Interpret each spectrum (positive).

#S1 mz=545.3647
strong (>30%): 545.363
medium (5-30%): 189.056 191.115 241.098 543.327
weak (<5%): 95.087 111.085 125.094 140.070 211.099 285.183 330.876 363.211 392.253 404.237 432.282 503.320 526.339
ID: Best ion formula, uncertain: C27H54NaO9+. Another ion of the same compound would help confirm this. tR 5.7 min.

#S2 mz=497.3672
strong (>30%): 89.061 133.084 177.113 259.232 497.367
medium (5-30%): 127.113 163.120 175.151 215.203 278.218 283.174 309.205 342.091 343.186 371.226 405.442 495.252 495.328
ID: Best ion formula, uncertain: C25H53O9+. Some main peaks are unassigned, so the spectrum may be mixed. tR 5.6 min.

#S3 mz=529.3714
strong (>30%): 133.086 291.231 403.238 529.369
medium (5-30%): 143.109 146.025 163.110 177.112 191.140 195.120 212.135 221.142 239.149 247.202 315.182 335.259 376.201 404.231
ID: Best ion formula, uncertain: C29H53O8+. A better scan would help confirm this. tR 6.4 min.

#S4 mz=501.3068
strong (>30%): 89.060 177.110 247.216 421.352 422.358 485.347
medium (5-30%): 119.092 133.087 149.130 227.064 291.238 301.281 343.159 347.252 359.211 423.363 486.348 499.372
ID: Best ion formula, uncertain: C23H49O9S+. Another ion of the same compound would help confirm this. Some main peaks are unassigned, so the spectrum may be mixed. tR 6.5 min.

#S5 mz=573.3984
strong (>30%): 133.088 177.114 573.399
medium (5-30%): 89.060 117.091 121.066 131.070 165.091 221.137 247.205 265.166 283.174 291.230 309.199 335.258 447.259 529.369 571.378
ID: Best ion formula, uncertain: C31H57O9+. Confidence 0.59. tR 6.4 min.
Chance of each structure for C31H56O9 [M+H]+: CCCCCCCCCc1ccc(OCCOCCOCCOCCOCCOCCOCCOCCO)cc1 (0.38); other (0.62)
Peaks: 117.091 C6H13O2+; 131.070 C6H11O3+; 165.091 C10H13O2+; 247.205 C17H27O+; 265.166 C12H25O6+; 283.174 C12H27O7+; 291.230 C19H31O2+; 335.258 C21H35O3+; 447.259 C22H39O9+; 529.369 C29H53O8+; 573.399 C31H57O9+ precursor

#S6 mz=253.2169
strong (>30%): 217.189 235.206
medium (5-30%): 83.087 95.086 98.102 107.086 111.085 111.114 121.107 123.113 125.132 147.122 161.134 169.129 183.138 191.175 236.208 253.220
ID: Ion formula C16H29O2+; adduct and structure open. tR 5.8 min.

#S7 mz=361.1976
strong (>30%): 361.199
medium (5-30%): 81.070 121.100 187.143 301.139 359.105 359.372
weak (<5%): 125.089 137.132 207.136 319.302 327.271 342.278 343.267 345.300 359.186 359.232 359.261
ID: Best ion formula, uncertain: C19H30NaO5+. Another ion of the same compound would help confirm this. tR 6.3 min.

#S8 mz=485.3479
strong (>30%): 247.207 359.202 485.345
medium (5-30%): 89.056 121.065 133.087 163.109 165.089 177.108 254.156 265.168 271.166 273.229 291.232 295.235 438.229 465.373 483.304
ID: C27H49O7+; most likely C27H48O7 as [M+H]+. No structure assigned. tR 6.5 min.

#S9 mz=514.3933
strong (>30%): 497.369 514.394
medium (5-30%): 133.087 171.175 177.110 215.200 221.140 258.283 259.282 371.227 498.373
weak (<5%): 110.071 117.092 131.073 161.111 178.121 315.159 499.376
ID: Best ion formula, uncertain: C25H56NO9+. A better scan would help confirm this. tR 5.6 min.

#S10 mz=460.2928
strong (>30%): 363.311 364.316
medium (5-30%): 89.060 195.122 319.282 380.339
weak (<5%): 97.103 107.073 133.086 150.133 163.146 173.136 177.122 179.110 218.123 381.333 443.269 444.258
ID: Tentatively CCCCCCCCCCCCOCCOCCOCCOCCOS(=O)(=O)O or a related isomer (C20H42O8S, [M+NH4]+). Likely class: Organic sulfuric acids and derivatives. Confidence 0.62. tR 6.0 min.
Chance of each structure for C20H42O8S [M+NH4]+: CCCCCCCCCCCCOCCOCCOCCOCCOS(=O)(=O)O (0.62); other (0.38)
Peaks: 89.060 C4H9O2+; 133.086 C6H13O3+; 195.122 C8H19O5+; 319.282 C18H39O4+; 363.311 C20H43O5+; 443.269 C20H43O8S+

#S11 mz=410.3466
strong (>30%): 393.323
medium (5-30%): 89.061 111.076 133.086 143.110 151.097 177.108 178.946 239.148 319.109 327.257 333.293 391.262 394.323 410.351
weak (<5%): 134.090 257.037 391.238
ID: C21H48NO6+; most likely C21H44O6 as [M+NH4]+. No structure assigned. Likely class: Organooxygen compounds. A better scan would help confirm this. Confidence 0.91. tR 6.3 min.
Chance of each structure for C21H44O6 [M+NH4]+: 2-[2-[2-[2-(2-undecoxyethoxy)ethoxy]ethoxy]ethoxy]ethanol, CCCCCCCCCCCOCCOCCOCCOCCOCCO (0.41); CC(C)CCCCCCCCOCCOCCOCCOCCOCCO (0.08); CCC(C)CCCCCCCOCCOCCOCCOCCOCCO (0.06); CCCCCCCC(C)CCOCCOCCOCCOCCOCCO (0.03); other (0.42)
Peaks: 151.097 C6H15O4+; 239.148 C10H23O6+; 393.323 C21H45O6+; 410.351 C21H48NO6+ precursor

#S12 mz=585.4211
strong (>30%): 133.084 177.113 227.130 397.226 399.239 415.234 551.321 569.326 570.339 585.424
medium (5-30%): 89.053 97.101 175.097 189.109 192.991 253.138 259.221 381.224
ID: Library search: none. No confident formula. Small ions: 97.101 C7H13+. tR 5.6 min.

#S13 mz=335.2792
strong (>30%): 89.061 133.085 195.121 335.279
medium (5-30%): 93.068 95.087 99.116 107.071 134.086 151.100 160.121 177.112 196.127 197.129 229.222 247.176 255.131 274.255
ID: Best ion formula, uncertain: C18H39O5+. This spectrum alone may not be enough to confirm it. tR 5.9 min.

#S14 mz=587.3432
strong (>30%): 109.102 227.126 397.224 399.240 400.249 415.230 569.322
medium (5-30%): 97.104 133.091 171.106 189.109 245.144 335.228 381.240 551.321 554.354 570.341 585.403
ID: Best ion formula, uncertain: C30H51O11+. Some main peaks are unassigned, so the spectrum may be mixed. tR 5.7 min.

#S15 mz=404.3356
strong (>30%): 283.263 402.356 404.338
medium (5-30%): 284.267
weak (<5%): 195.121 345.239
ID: C22H46NO5+; most likely C22H42O5 as [M+NH4]+. No structure assigned. Confidence 0.83. tR 6.1 min.
Chance of each structure for C22H42O5 [M+NH4]+: 2-(2-acetyloxyethoxy)ethyl hexadecanoate, CCCCCCCCCCCCCCCC(=O)OCCOCCOC(C)=O (0.50); 2-(3-methoxy-3-oxopropoxy)ethyl hexadecanoate, CCCCCCCCCCCCCCCC(=O)OCCOCCC(=O)OC (0.07); other (0.43)
Peaks: 283.263 C18H35O2+; 404.338 C22H46NO5+ precursor

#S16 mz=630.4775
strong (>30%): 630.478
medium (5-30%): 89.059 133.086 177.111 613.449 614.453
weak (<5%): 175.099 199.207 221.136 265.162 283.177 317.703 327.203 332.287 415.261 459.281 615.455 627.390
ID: Best ion formula, uncertain: C31H68NO11+. Confidence 0.59. tR 6.2 min.
Chance of each structure for C31H64O11 [M+NH4]+: CCCCCCCCCCCOCCOCCOCCOCCOCCOCCOCCOCCOCCOCCO (0.14); other (0.86)
Peaks: 89.059 C4H9O2+; 133.086 C6H13O3+; 175.099 C11H13NO+•; 177.111 C8H17O4+; 199.207 C13H27O+; 283.177 C12H27O7+; 459.281 C20H43O11+; 613.449 C31H65O11+; 630.478 C31H68NO11+ precursor

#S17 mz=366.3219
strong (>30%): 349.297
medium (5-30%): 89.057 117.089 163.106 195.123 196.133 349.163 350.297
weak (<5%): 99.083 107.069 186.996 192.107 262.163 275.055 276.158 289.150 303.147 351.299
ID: Best ion formula, uncertain: C19H44NO5+. Another ion of the same compound would help confirm this. Confidence 0.70. tR 6.3 min.
Peaks: 195.123 C8H19O5+; 349.297 C19H41O5+

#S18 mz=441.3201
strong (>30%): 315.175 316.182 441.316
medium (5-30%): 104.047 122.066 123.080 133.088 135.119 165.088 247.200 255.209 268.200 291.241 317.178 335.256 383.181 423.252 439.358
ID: Best ion formula, uncertain: C25H45O6+. A better scan would help confirm this. Some main peaks are unassigned, so the spectrum may be mixed. tR 6.4 min.

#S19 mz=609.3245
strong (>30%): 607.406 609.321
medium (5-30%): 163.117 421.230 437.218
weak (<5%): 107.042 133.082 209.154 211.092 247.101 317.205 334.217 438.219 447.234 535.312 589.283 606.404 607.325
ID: Best ion formula, uncertain: C30H50NaO11+. Another ion of the same compound would help confirm this. tR 5.7 min.

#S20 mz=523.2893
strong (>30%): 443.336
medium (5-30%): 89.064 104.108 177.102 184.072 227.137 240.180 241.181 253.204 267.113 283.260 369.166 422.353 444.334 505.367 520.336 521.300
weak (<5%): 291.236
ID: Tentatively CCCCCCCCCCCCCOCCOCCOCCOCCOCCOS(=O)(=O)O or a related isomer (C23H48O9S, [M+Na]+). A better scan would help confirm this. Confidence 0.55. tR 6.5 min.
Chance of each structure for C23H48O9S [M+Na]+: CCCCCCCCCCCCCOCCOCCOCCOCCOCCOS(=O)(=O)O (0.55); other (0.45)
Peaks: 184.072 C9H12O4+•; 241.181 C14H25O3+; 291.236 C16H35O2S+; 443.336 C23H48NaO6+

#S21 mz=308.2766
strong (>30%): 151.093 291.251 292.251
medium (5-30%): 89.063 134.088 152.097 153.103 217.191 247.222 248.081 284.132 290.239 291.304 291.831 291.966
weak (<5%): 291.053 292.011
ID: Best ion formula, uncertain: C16H38NO4+. A better scan would help confirm this. Some main peaks are unassigned, so the spectrum may be mixed. tR 5.9 min.

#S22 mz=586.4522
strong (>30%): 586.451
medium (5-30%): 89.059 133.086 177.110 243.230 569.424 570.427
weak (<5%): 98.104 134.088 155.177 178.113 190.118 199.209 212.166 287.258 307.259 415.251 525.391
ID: Best ion formula, uncertain: C29H64NO10+. tR 6.3 min.

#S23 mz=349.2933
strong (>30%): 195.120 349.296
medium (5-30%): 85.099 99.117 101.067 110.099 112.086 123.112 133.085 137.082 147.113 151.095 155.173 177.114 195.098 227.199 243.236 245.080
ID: C19H41O5+; most likely C19H40O5 as [M+H]+. No structure assigned. tR 6.3 min.

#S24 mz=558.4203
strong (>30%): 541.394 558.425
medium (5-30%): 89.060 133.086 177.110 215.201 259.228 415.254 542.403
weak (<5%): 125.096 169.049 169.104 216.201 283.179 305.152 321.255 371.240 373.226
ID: Best ion formula, uncertain: C27H60NO10+. Confidence 0.62. tR 5.6 min.
Peaks: 89.060 C4H9O2+; 125.096 C8H13O+; 133.086 C6H13O3+; 169.049 C8H9O4+; 215.201 C13H27O2+; 259.228 C15H31O3+; 283.179 C15H25NO4+•; 415.254 C18H39O10+; 541.394 C27H57O10+; 558.425 C27H60NO10+ precursor

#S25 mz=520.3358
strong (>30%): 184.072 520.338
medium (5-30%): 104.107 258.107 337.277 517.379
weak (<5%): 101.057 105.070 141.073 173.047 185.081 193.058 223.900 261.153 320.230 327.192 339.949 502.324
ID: C26H51NO7P+; most likely C26H50NO7P as [M+H]+. No structure assigned. Likely class: Glycerophospholipids. Confidence 0.91. tR 5.8 min.
Peaks: 104.107 C5H14NO+; 105.070 C8H9+; 184.072 C5H15NO4P+; 185.081 C9H13O4+; 327.192 C14H32O6P+; 520.338 C26H51NO7P+ precursor

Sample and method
Sample origin: Homo sapiens
Acquired on: maXis
Preparation in this study: Skin swabs extracted and analysed by untargeted LC-MS/MS on a maXis QTOF instrument.
Sample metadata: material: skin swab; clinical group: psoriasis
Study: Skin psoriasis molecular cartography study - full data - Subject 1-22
